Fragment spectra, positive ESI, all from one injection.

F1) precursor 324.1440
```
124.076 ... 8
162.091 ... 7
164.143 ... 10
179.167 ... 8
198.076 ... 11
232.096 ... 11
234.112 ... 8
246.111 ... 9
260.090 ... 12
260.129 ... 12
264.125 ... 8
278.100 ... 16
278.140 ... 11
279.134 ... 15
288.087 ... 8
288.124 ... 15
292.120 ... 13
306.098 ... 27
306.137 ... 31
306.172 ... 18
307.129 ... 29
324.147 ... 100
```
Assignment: Ion formula probably C16H22NO6+. RT = 3.1 min

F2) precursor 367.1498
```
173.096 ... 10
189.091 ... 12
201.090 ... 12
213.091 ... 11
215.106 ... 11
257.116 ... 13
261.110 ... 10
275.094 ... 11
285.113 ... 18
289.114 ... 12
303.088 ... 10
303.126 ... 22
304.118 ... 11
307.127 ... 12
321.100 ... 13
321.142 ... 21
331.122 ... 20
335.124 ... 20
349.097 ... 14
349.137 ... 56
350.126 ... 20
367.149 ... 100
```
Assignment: Composition C17H23N2O7+; not identified further. A better scan would help confirm this. RT = 3.2 min

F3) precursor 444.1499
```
227.106 ... 25 C15H15O2+
257.081 ... 27
271.097 ... 26 C16H15O4+ (C3H11NO7 lost)
285.112 ... 27 C17H17O4+ (C2H9NO7 lost)
299.091 ... 30 C17H15O5+ (C2H11NO6 lost)
303.087 ... 23 C16H15O6+ (C3H11NO5 lost)
317.102 ... 42 C17H17O6+ (C2H9NO5 lost)
327.122 ... 30
335.113 ... 27 C17H19O7+ (C2H7NO4 lost)
345.096 ... 53 C18H17O7+ (CH9NO4 lost)
345.134 ... 35
349.092 ... 26 C17H17O8+ (C2H9NO3 lost)
363.106 ... 71 C18H19O8+ (CH7NO3 lost)
363.148 ... 33
373.090 ... 27
373.129 ... 29
381.114 ... 53
391.097 ... 65
391.140 ... 46
409.108 ... 100
409.153 ... 24
427.119 ... 41
```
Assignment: C19H26NO11+; most likely C19H22O11 as [M+NH4]+. No structure assigned. A better scan would help confirm this. Estimated probability 0.87. RT = 3.1 min

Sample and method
Source given for the study: environmental samples
Instrument: Q Exactive
Material: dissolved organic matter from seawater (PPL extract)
Extract: solid phase extraction (PPL), methanol
Method: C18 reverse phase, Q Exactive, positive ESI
Project: Lab ETNP 2017 and 2018
